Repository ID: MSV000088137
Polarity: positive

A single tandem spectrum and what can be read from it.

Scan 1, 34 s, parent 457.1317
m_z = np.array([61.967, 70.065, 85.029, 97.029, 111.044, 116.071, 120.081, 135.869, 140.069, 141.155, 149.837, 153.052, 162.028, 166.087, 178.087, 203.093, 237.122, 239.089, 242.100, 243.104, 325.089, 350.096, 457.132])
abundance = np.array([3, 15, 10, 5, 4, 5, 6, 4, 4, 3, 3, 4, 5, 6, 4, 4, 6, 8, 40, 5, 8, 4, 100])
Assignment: Mass differences fit C5H8O4 to 325.089. By mass alone: 120.081 C8H10N+, 116.071 C5H10NO2+, 111.044 C6H7O2+, 97.029 C5H5O2+, 85.029 C4H5O2+, 70.065 C4H8N+. Often a marker: 70.065 (proline immonium); isomers are possible. Formula: undetermined. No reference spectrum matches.
